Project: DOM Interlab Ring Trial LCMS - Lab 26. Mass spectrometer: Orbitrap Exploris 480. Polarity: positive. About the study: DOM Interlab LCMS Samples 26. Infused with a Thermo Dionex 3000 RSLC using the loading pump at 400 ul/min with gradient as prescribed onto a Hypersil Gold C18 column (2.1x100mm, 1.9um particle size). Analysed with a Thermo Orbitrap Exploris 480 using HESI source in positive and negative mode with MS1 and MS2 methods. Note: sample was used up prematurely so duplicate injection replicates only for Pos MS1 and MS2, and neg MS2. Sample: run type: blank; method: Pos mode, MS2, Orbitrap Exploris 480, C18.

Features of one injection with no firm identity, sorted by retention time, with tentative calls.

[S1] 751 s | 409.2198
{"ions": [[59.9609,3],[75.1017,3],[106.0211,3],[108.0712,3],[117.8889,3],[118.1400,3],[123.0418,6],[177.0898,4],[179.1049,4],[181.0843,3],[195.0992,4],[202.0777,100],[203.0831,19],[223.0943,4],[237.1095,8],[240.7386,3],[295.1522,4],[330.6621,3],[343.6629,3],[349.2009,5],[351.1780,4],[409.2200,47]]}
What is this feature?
Tentative composition C20H34NaO7+. This scan alone may not settle the call.

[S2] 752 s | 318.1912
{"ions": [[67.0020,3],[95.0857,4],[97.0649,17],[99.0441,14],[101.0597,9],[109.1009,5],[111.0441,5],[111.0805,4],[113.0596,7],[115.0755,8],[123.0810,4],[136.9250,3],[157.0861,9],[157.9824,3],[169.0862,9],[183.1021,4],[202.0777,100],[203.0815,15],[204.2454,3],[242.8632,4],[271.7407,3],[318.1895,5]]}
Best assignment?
Tentative composition C15H28NO6+. The call may need more than this one scan. Much of the strong signal is not assigned to this ion.

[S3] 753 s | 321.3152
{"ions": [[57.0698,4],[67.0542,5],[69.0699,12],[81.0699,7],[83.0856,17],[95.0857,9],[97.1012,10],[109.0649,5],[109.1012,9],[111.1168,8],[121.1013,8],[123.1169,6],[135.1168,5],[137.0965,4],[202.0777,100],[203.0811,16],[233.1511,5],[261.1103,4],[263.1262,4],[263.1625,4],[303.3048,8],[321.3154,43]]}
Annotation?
The ion is C22H41O+.

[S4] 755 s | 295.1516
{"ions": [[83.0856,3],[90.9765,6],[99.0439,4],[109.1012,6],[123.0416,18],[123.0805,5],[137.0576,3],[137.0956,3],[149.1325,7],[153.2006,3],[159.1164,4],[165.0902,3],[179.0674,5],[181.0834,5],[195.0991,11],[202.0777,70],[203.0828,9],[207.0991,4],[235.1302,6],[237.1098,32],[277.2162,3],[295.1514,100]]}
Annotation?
Likely magnesium adduct ion: MgC16H24O2Na+. Confidence 0.56.

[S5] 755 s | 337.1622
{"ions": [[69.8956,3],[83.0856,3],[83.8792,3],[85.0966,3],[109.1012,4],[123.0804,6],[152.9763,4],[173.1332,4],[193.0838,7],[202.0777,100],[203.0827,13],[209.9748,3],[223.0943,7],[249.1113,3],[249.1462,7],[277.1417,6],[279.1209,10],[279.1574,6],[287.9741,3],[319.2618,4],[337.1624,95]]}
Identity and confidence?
Tentative composition C16H26NaO6+.

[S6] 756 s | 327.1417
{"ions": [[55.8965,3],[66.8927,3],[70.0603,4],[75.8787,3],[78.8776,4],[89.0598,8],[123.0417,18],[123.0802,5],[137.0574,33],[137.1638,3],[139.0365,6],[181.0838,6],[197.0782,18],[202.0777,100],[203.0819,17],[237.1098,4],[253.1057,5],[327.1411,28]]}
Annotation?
Tentative composition C14H24NaO7+.

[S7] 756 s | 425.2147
{"ions": [[71.0251,3],[102.8971,3],[105.9018,4],[121.0627,4],[123.0416,20,"C5H8NaO2+"],[137.0573,4,"C6H10NaO2+"],[177.0892,4,"C9H14NaO2+"],[179.0679,4],[181.0834,5,"C8H14NaO3+"],[197.8906,3],[202.0777,100],[203.0814,16],[237.1098,8,"C11H18NaO4+"],[268.2846,3],[295.1515,6,"C14H24NaO5+"],[331.1448,3],[351.1773,5,"C17H28NaO6+ (C3H6O2 lost)"],[425.2145,61,"C20H34NaO8+ precursor"]]}
Best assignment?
Likely formula C20H34O8 ([M+Na]+, ion C20H34NaO8+). This scan alone may not settle the call. Confidence 0.91.

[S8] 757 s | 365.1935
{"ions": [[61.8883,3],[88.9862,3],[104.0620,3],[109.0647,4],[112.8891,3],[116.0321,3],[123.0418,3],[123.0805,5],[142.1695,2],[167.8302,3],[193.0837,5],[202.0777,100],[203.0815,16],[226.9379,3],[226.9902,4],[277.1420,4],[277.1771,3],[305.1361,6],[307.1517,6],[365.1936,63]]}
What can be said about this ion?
Tentative composition C18H30NaO6+. May be an in-source fragment. Much of the strong signal is not assigned to this ion.

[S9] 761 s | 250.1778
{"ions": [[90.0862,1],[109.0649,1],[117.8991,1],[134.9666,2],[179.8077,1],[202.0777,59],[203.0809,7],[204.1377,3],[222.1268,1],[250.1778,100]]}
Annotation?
The ion is C13H25NNaO2+. This ion alone may not settle the call.

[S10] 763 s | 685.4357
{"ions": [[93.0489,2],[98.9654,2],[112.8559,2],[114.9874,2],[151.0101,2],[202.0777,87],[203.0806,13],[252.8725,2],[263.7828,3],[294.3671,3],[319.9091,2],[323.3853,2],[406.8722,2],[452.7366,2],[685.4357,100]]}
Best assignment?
Likely Tris(2,4-di-tert-butylphenyl)phosphate, CC(C)(C)c1ccc(OP(=O)(Oc2ccc(C(C)(C)C)cc2C(C)(C)C)Oc2ccc(C(C)(C)C)cc2C(C)(C)C)c(C(C)(C)C)c1 (C42H63O4P, [M+Na]+). This ion alone may not settle the call. Confidence 0.74.

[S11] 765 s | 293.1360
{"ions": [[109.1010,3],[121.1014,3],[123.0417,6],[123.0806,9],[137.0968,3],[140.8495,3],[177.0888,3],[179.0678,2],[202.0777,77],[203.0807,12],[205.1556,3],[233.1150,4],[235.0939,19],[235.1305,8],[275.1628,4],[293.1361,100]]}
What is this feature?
Tentative composition C14H22NaO5+. The call may need more than this one scan.

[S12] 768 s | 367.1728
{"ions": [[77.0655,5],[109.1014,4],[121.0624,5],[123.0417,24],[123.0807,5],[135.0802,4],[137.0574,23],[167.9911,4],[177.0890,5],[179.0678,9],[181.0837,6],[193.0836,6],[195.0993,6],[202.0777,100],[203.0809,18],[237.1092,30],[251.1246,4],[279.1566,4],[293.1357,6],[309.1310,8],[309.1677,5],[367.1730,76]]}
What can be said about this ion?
Likely formula C17H28O7 ([M+Na]+, ion C17H28NaO7+).

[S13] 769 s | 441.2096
{"ions": [[64.9097,4],[90.8817,3],[96.9035,3],[123.0417,15,"C5H8NaO2+"],[137.0573,4],[179.0679,4],[197.0795,3],[197.1144,3],[200.0587,3],[202.0777,100],[203.0822,17],[237.1099,7,"C11H18NaO4+"],[239.2446,4],[251.1259,5,"C12H20NaO4+"],[264.8611,3],[300.1931,4],[311.1464,6,"C14H24NaO6+"],[312.0779,3],[441.2096,21,"C20H34NaO9+ precursor"]]}
Annotation?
Tentative composition C20H34NaO9+. This ion alone may not settle the call. Confidence 0.68.

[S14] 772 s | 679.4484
{"ions": [[202.0777,50],[203.0826,5],[383.1397,2],[437.1883,11,"C26H30O4P+"],[439.2062,4],[493.2502,28,"C30H38O4P+"],[493.2914,3],[495.2669,4],[549.3133,40,"C34H46O4P+"],[551.3297,5,"C34H48O4P+"],[605.3754,48,"C38H54O4P+ (C4H10O lost)"],[607.3922,5,"C38H56O4P+ (C4H8O lost)"],[623.3852,6,"C38H56O5P+ (C4H8 lost)"],[661.3787,2],[661.4382,100,"C42H62O4P+ (H2O lost)"],[679.4495,49,"C42H64O5P+ precursor"]]}
Best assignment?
Likely formula C42H63O5P ([M+H]+, ion C42H64O5P+). This scan alone may not settle the call. Confidence 0.83.
Chance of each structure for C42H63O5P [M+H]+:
- CC(C)(C)c1ccc(OP(=O)(Oc2ccc(C(C)(C)C)cc2C(C)(C)C)Oc2ccc(C(C)(C)CO)cc2C(C)(C)C)c(C(C)(C)C)c1 (in silico): 0.12
- CC(C)(C)c1ccc(OP(=O)(Oc2ccc(C(C)(C)C)cc2C(C)(C)C)Oc2ccc(C(C)(C)C)cc2C(C)(C)CO)c(C(C)(C)C)c1 (in silico): 0.03
- none of these: 0.85

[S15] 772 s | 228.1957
{"ions": [[55.0543,11,"C4H7+"],[67.0542,15,"C5H7+"],[69.0699,12,"C5H9+"],[81.0697,28,"C6H9+"],[83.0854,40,"C6H11+"],[95.0854,76,"C7H11+"],[97.0647,8,"C6H9O+"],[97.1010,29,"C7H13+"],[109.1010,54,"C8H13+"],[111.0809,7,"C7H11O+"],[119.0857,14,"C9H11+"],[123.1168,9,"C9H15+"],[133.1012,17,"C10H13+ (C3H13NO2 lost)"],[137.0964,10],[149.1326,7,"C11H17+ (C2H9NO2 lost)"],[151.1484,13,"C11H19+ (C2H7NO2 lost)"],[175.1481,78,"C13H19+ (2 H2O + NH3 lost)"],[193.1587,48,"C13H21O+ (H2O + NH3 lost)"],[202.0777,100],[203.0836,12],[211.1689,16,"C13H23O2+ (NH3 lost)"],[228.1956,37,"C13H26NO2+ precursor"]]}
What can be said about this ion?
The ion is C13H26NO2+. Likely class: Fatty Acyls. Confidence 1.00.

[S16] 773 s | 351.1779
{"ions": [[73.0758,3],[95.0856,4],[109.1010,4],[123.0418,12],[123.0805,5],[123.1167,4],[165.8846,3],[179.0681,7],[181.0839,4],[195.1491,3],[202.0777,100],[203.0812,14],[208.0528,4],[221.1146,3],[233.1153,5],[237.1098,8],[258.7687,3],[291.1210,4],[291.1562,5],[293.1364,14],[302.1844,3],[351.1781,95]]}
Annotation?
Tentative composition C17H28NaO6+.

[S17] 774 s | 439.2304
{"ions": [[73.9502,3],[89.0597,4,"C4H9O2+"],[123.0414,7,"C5H8NaO2+"],[181.0831,4,"C8H14NaO3+"],[193.0835,5,"C9H14NaO3+"],[202.0777,100],[203.0815,15],[207.0982,4],[209.0784,5,"C9H14NaO4+"],[235.1301,4,"C12H20NaO3+"],[242.0845,3],[248.1782,3],[249.1109,3],[251.1272,3],[267.1209,7,"C12H20NaO5+"],[312.0119,3],[351.1472,3],[358.7230,3],[439.2305,51,"C21H36NaO8+ precursor"]]}
Best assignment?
Tentative composition C21H36NaO8+. Confidence 0.75.

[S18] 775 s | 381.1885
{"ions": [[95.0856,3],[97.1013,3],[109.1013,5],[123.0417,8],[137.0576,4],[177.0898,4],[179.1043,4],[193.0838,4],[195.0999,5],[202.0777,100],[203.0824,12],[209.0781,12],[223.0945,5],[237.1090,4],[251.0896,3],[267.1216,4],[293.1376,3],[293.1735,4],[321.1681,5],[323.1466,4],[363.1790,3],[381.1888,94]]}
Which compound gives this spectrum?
Likely formula C18H30O7 ([M+Na]+, ion C18H30NaO7+).

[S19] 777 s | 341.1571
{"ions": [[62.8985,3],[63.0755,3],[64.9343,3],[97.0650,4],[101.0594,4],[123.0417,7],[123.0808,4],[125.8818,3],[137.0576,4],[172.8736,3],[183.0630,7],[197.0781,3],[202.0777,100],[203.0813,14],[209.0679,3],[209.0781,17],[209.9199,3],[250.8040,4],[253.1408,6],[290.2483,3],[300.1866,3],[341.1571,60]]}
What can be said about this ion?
Tentative composition C15H26NaO7+. The call may need more than this one scan.

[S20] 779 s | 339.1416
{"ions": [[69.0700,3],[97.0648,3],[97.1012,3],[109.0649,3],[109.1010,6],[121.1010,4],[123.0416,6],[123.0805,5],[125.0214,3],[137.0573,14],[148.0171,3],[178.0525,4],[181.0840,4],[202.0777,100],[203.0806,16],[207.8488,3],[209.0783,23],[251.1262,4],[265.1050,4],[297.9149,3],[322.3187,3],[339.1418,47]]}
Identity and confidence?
Tentative composition C15H24NaO7+.

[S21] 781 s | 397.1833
{"ions": [[62.9631,3],[123.0419,6,"C5H8NaO2+"],[137.0571,3],[189.1841,3],[193.0836,4],[202.0777,100],[203.0810,16],[207.0994,6,"C10H16NaO3+"],[209.0785,8,"C9H14NaO4+"],[229.1105,3],[237.1090,3],[263.3033,3],[267.1202,6,"C12H20NaO5+"],[300.1188,3],[309.1672,5,"C15H26NaO5+ (C3H4O3 lost)"],[323.1479,3],[397.1838,38,"C18H30NaO8+ precursor"]]}
Which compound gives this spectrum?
Tentative composition C18H30NaO8+. Confidence 0.75.

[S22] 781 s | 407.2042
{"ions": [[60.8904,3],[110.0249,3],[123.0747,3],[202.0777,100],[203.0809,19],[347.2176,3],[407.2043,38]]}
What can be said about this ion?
Tentative composition C20H32NaO7+. This ion alone may not settle the call. Confidence 0.83.
